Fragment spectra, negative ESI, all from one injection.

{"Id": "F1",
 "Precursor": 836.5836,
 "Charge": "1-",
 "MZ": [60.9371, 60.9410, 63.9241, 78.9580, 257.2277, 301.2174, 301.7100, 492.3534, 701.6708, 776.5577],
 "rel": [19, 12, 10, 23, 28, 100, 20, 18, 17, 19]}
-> The ion is C47H83NO9P-. This scan alone may not settle the call. Eluted at 9.8 min.

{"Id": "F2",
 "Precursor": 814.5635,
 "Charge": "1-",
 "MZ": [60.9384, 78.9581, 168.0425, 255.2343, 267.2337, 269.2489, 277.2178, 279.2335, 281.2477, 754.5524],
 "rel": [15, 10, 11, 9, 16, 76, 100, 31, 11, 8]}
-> Best ion formula, uncertain: C44H81NO10P-. Eluted at 9.8 min.
Peak assignments: m/z 279.2335 C18H31O2- | m/z 277.2178 C18H29O2- | m/z 269.2489 C17H33O2- | m/z 267.2337 C17H31O2- | m/z 255.2343 C16H31O2-

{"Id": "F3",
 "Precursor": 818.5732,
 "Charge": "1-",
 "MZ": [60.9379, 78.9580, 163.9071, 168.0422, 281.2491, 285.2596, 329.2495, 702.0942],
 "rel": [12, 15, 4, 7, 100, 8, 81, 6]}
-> C47H81NO8P-; most likely C47H82NO8P as [M-H]-. No structure assigned. Likely class: Glycerophospholipids. Eluted at 9.9 min.
Peak assignments: m/z 329.2495 C22H33O2- | m/z 285.2596 C21H33- | m/z 281.2491 C18H33O2-
Structure candidates for C47H82NO8P [M-H]-, most likely first: CCCCCC=CCC=CCC=CCC=CCC=CCCC(=O)OC(COC(=O)CCCCCCCC=CCCCCCCCC)COP(=O)(O)OCCN(C)C, p=30% | CCCCCC=CCC=CCC=CCC=CCC=CCCC(=O)OCC(COP(=O)(O)OCCN(C)C)OC(=O)CCCCCCCC=CCCCCCCCC, p=11% | not listed, p=59%

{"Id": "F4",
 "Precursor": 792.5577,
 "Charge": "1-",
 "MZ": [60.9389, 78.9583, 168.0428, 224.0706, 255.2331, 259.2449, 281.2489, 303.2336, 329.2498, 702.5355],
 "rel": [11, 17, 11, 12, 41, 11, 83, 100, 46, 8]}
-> [M-H]- of C45H80NO8P; a weak lead is PE-NMe2(20:4(8Z,11Z,14Z,17Z)/18:1(11Z)), CCC=CCC=CCC=CCC=CCCCCCCC(=O)OCC(COP(=O)(O)OCCN(C)C)OC(=O)CCCCCCCCCC=CCCCCCC or something close to it. Likely class: Glycerophospholipids. Eluted at 9.9 min.
Peak assignments: m/z 329.2498 C22H33O2- | m/z 303.2336 C20H31O2- | m/z 281.2489 C18H33O2- | m/z 259.2449 C19H31- | m/z 255.2331 C16H31O2- | m/z 224.0706 C7H15NO5P- | m/z 168.0428 C8H8O4-•

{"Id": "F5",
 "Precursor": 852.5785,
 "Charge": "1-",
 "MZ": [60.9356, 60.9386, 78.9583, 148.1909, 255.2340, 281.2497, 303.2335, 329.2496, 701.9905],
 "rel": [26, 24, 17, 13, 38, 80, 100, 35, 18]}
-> Likely the lipid PC 38:5 (C46H82NO8P, [M+HCOO]-). Eluted at 10.0 min.
Peak assignments: m/z 329.2496 C22H33O2- | m/z 303.2335 C20H31O2- | m/z 281.2497 C18H33O2- | m/z 255.2340 C16H31O2-

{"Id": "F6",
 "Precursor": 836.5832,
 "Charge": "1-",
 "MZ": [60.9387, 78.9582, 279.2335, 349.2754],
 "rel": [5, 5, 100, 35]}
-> Tentatively the lipid PC O-38:6 (C46H82NO7P, [M+HCOO]-). This scan alone may not settle the call. Eluted at 10.0 min.
Peak assignments: m/z 349.2754 C22H37O3- | m/z 279.2335 C18H31O2-

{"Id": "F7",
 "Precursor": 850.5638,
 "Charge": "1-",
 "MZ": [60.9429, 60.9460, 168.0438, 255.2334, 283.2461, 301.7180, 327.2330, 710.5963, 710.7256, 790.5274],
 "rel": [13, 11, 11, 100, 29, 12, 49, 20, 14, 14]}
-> Tentatively the lipid PC 38:6 (C46H80NO8P, [M+HCOO]-). Eluted at 10.0 min.
Peak assignments: m/z 255.2334 C16H31O2- | m/z 168.0438 C4H11NO4P-

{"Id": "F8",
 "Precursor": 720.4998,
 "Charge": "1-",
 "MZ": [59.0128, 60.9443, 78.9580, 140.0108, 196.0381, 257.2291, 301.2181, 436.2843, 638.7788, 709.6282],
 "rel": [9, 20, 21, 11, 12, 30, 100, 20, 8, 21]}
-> No confident formula. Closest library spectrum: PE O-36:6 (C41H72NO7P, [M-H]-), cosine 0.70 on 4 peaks; too weak to name it. Eluted at 10.0 min.

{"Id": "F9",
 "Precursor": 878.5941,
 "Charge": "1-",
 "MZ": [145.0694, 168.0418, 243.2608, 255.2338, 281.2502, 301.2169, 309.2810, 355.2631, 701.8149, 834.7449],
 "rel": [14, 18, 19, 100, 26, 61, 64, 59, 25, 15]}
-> C49H85NO10P-; most likely C48H84NO8P as [M+HCOO]-. No structure assigned. Likely class: Glycerophospholipids. This scan alone may not settle the call. Eluted at 10.1 min.
Peak assignments: m/z 355.2631 C17H40O5P- | m/z 309.2810 C20H37O2- | m/z 281.2502 C18H33O2- | m/z 255.2338 C16H31O2-

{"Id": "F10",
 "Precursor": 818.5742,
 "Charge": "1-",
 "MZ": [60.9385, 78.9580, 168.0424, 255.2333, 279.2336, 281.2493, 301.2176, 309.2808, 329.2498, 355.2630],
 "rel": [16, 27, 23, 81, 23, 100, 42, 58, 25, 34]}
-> C47H81NO8P-; most likely C47H82NO8P as [M-H]-. No structure assigned. Likely class: Glycerophospholipids. This scan alone may not settle the call. Eluted at 10.1 min.
Peak assignments: m/z 355.2630 C17H40O5P- | m/z 329.2498 C22H33O2- | m/z 309.2808 C20H37O2- | m/z 301.2176 C20H29O2- | m/z 281.2493 C18H33O2- | m/z 279.2336 C18H31O2- | m/z 255.2333 C16H31O2-
Structure candidates for C47H82NO8P [M-H]-, most likely first: CCCCCC=CCC=CCC=CCC=CCC=CCCC(=O)OC(COC(=O)CCCCCCCC=CCCCCCCCC)COP(=O)(O)OCCN(C)C, p=24% | CCCCCC=CCC=CCC=CCC=CCC=CCCC(=O)OCC(COP(=O)(O)OCCN(C)C)OC(=O)CCCCCCCC=CCCCCCCCC, p=9% | not listed, p=67%

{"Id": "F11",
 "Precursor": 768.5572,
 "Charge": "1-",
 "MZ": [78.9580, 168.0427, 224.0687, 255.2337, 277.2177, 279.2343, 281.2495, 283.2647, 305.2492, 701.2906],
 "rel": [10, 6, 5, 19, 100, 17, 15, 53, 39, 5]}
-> C43H79NO8P-; most likely C43H80NO8P as [M-H]-. No structure assigned. Likely class: Glycerophospholipids. Eluted at 10.2 min.
Peak assignments: m/z 305.2492 C20H33O2- | m/z 283.2647 C18H35O2- | m/z 281.2495 C18H33O2- | m/z 279.2343 C18H31O2- | m/z 277.2177 C18H29O2- | m/z 255.2337 C16H31O2-
Structure candidates for C43H80NO8P [M-H]-, most likely first: PE-NMe2(18:3(9Z,12Z,15Z)/18:0), CCC=CCC=CCC=CCCCCCCCC(=O)OCC(COP(=O)(O)OCCN(C)C)OC(=O)CCCCCCCCCCCCCCCCC, p=29% | not listed, p=71%

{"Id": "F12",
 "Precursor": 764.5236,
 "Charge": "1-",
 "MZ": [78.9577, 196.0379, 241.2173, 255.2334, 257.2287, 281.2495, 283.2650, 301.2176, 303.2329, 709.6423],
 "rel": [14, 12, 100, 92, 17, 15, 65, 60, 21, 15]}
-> The ion is C43H75NO8P-. Likely class: Glycerophospholipids. The spectrum may be mixed. Eluted at 10.3 min.
Peak assignments: m/z 303.2329 C20H31O2- | m/z 301.2176 C20H29O2- | m/z 283.2650 C18H35O2- | m/z 281.2495 C18H33O2- | m/z 257.2287 C19H29- | m/z 255.2334 C16H31O2- | m/z 196.0379 C5H11NO5P-

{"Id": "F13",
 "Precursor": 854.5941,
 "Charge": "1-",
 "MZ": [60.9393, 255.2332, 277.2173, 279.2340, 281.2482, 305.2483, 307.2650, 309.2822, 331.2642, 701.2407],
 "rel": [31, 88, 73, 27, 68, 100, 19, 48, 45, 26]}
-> Best ion formula, uncertain: C47H85NO10P-. Another ion of the same compound would help confirm this. Eluted at 10.3 min.
Peak assignments: m/z 331.2642 C22H35O2- | m/z 309.2822 C20H37O2- | m/z 307.2650 C20H35O2- | m/z 279.2340 C18H31O2- | m/z 277.2173 C18H29O2- | m/z 255.2332 C16H31O2-

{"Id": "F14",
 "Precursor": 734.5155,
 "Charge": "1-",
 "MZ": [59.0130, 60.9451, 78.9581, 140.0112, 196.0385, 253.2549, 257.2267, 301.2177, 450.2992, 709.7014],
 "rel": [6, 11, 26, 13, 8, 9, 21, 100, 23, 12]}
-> Best ion formula, uncertain: C42H73NO7P-. Another ion of the same compound would help confirm this. Eluted at 10.3 min.
Peak assignments: m/z 450.2992 C22H45NO6P- | m/z 301.2177 C20H29O2- | m/z 253.2549 C17H33O- | m/z 196.0385 C5H11NO5P- | m/z 140.0112 C6H4O4-•

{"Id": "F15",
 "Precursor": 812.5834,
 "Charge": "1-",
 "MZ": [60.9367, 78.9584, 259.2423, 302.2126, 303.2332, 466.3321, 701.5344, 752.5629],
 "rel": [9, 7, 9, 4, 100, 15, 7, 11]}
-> Tentatively the lipid PC O-36:4 (C44H82NO7P, [M+HCOO]-). Eluted at 10.3 min.
Peak assignments: m/z 752.5629 C43H79NO7P- | m/z 466.3321 C23H49NO6P- | m/z 303.2332 C20H31O2- | m/z 302.2126 C19H28NO2-

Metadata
Organism or sample type: Danio rerio
Mass spectrometer: Thermo Q Exactive HF-X Orbitrap
Preparation in this study: Whole zebrafish (4 weeks) homogenized in MTBE/methanol/water; upper phase dried, reconstituted in IPA. Reversed-phase C18 UPLC, Q Exactive, positive/negative switching, data-dependent MS/MS; LipidSearch.
Material: muscle
Time: 4 weeks
Method: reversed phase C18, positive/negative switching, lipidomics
Genotype: wild type
Sample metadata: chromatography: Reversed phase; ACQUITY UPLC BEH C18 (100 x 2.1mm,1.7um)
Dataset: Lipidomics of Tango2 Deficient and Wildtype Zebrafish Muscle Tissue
